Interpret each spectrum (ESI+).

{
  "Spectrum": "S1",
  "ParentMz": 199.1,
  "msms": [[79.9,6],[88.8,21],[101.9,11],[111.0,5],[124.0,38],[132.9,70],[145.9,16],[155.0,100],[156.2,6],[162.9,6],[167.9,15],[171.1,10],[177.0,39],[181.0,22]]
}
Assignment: Ion formula probably C10H15O4+. This spectrum alone may not be enough to confirm it. Eluted at 13.9 min.

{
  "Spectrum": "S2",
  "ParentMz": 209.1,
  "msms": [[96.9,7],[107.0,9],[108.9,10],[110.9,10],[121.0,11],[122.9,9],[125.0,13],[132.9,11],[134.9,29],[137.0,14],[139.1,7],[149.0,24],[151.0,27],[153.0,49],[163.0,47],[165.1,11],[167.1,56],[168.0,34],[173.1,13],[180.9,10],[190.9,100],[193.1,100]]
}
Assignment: Ion formula probably C16H17+. This spectrum alone may not be enough to confirm it. Eluted at 20.3 min.

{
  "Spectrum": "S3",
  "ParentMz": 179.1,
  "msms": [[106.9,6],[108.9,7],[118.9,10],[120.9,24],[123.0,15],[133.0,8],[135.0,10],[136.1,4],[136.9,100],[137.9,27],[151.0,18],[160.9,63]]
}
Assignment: Ion formula probably C7H15O3S+. This spectrum alone may not be enough to confirm it. Eluted at 20.5 min.

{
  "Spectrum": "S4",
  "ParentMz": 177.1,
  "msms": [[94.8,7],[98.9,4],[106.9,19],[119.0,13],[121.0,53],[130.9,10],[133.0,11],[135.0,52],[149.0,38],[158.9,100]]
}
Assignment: Ion formula probably C9H9N2O2+. This spectrum alone may not be enough to confirm it. Eluted at 20.8 min.

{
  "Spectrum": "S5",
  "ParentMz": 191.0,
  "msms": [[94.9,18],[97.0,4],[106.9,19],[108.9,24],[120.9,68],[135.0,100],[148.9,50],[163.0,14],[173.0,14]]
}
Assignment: Ion formula probably C10H7O4+. This spectrum alone may not be enough to confirm it. Eluted at 21.8 min.

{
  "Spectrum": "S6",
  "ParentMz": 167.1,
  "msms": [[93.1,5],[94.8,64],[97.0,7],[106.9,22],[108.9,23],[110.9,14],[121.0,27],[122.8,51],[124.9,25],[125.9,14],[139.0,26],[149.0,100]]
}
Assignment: Ion formula probably C6H15O3S+. This spectrum alone may not be enough to confirm it. Eluted at 22.8 min.

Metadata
Organism or sample type: Withania somnifera
Instrument: LTQ XL
Material: root extract
Title: Analysis of botanicals and botanical supplements by LC-MS/MS-based molecular networking: approaches for annotating plant metabolites and authentication
